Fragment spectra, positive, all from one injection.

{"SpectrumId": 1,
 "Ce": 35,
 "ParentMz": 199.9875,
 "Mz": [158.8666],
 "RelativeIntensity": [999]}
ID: Reads as inorganic or metal-containing ion. This scan alone may not settle the call. tR 330 s.

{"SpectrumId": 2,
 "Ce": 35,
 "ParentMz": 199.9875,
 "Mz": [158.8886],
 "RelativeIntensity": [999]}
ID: Reads as inorganic or metal-containing ion. This scan alone may not settle the call. tR 348 s.

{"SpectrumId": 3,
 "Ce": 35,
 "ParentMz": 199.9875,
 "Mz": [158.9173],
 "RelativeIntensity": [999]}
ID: Reads as inorganic or metal-containing ion. This scan alone may not settle the call. tR 350 s.

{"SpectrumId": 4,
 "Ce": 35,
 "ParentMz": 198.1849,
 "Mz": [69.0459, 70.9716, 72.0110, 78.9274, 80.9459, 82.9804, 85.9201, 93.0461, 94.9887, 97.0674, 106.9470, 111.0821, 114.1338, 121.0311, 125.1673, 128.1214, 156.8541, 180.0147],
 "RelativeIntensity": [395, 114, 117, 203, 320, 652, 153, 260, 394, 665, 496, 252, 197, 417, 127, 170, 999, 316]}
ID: Best ion formula, uncertain: C12H24NO+. Some main peaks are unassigned, so the spectrum may be mixed. The spectrum may be mixed. tR 357 s.

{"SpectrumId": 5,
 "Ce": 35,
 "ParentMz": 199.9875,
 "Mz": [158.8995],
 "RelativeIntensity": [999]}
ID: Reads as inorganic or metal-containing ion. This scan alone may not settle the call. tR 366 s.

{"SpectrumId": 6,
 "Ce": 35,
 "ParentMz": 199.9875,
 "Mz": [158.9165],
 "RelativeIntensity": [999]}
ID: Reads as inorganic or metal-containing ion. This scan alone may not settle the call. tR 368 s.

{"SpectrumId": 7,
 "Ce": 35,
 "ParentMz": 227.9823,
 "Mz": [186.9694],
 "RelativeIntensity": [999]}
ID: Reads as inorganic or metal-containing ion. This scan alone may not settle the call. tR 368 s.

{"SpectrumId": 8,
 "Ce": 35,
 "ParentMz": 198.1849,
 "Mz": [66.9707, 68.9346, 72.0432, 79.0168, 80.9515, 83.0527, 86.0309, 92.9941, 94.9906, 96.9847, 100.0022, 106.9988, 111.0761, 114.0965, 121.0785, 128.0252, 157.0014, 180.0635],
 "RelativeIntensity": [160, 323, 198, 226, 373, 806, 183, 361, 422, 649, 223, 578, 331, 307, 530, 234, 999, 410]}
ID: Best ion formula, uncertain: C12H24NO+. Some main peaks are unassigned, so the spectrum may be mixed. The spectrum may be mixed. tR 382 s.

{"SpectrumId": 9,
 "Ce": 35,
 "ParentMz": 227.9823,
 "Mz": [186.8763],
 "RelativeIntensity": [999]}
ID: Reads as inorganic or metal-containing ion. tR 395 s.

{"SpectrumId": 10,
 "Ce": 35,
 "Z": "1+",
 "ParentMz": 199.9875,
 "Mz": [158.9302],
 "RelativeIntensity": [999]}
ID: Reads as inorganic or metal-containing ion. This scan alone may not settle the call. tR 404 s.

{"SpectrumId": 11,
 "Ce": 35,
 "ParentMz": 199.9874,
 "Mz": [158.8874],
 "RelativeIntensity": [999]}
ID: Reads as inorganic or metal-containing ion. This scan alone may not settle the call. tR 406 s.

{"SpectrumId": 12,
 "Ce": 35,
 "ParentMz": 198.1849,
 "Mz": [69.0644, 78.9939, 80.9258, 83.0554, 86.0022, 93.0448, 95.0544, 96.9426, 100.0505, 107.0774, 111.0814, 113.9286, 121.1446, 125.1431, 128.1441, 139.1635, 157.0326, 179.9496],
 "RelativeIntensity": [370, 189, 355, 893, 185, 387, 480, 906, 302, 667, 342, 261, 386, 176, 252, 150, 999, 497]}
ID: Best ion formula, uncertain: C12H24NO+. Some main peaks are unassigned, so the spectrum may be mixed. tR 434 s.

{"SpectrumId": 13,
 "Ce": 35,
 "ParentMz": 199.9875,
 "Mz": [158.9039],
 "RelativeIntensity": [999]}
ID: Reads as inorganic or metal-containing ion. tR 443 s.

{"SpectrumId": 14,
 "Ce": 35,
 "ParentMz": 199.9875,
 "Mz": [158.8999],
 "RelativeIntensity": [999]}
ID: Reads as inorganic or metal-containing ion. This scan alone may not settle the call. The spectrum may be mixed. tR 452 s.

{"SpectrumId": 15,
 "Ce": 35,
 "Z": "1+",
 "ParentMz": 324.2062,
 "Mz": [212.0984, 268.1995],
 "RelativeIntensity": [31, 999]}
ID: Best ion formula, uncertain: C20H26N3O+. This scan alone may not settle the call. Some main peaks are unassigned, so the spectrum may be mixed. tR 454 s.

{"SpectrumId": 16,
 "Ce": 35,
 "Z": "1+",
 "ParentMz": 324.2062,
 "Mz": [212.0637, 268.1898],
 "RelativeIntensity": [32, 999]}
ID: Best ion formula, uncertain: C20H26N3O+. This scan alone may not settle the call. Some main peaks are unassigned, so the spectrum may be mixed. tR 456 s.

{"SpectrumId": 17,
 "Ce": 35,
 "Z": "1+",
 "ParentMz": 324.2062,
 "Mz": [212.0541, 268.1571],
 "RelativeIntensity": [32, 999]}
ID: Best ion formula, uncertain: C20H26N3O+. This scan alone may not settle the call. tR 458 s.
Annotated peaks: 268.1571: C17H20N2O+•

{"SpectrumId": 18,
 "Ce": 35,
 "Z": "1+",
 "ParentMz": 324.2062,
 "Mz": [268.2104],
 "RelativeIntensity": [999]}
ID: Best ion formula, uncertain: C20H26N3O+. This scan alone may not settle the call. Some main peaks are unassigned, so the spectrum may be mixed. tR 461 s.

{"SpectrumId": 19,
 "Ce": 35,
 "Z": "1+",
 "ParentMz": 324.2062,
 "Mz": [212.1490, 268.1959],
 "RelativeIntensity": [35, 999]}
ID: Best ion formula, uncertain: C20H26N3O+. This scan alone may not settle the call. tR 463 s.

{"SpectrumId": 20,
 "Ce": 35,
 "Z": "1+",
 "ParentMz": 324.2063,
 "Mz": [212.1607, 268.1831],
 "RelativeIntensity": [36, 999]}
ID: Best ion formula, uncertain: C20H26N3O+. This scan alone may not settle the call. tR 465 s.
Annotated peaks: 268.1831: C19H24O+•

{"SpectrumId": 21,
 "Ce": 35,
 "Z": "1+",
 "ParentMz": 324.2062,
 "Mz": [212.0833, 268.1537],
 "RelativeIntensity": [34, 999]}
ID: Best ion formula, uncertain: C20H26N3O+. This scan alone may not settle the call. Some main peaks are unassigned, so the spectrum may be mixed. tR 468 s.

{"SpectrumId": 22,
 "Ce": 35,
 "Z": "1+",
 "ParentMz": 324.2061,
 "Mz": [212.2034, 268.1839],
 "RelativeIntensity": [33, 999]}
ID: Best ion formula, uncertain: C20H26N3O+. This scan alone may not settle the call. tR 470 s.

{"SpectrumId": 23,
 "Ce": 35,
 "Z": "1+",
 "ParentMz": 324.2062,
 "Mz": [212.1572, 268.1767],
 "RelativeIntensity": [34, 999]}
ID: Best ion formula, uncertain: C20H26N3O+. This scan alone may not settle the call. Some main peaks are unassigned, so the spectrum may be mixed. tR 472 s.

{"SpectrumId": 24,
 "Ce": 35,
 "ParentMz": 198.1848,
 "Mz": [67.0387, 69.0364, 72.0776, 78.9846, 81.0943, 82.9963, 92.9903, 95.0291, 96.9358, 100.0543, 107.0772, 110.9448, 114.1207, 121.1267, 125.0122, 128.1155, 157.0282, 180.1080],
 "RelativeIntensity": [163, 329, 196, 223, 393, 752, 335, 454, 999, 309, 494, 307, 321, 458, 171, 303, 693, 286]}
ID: Best ion formula, uncertain: C12H24NO+. Some main peaks are unassigned, so the spectrum may be mixed. tR 475 s.

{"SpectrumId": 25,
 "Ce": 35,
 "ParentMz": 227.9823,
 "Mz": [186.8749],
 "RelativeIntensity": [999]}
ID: Reads as inorganic or metal-containing ion. This scan alone may not settle the call. tR 505 s.

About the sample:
Listed for the study as a whole: Petroselinum crispum, blank sample
Mass spectrometer: LTQ-FT (Thermo Fisher Scientific)
Sample metadata: cultivar: Paramount; treatment: cultivation shelf grown, 15N labeled; tissue: root
Project: LC-MS analysis of parsley
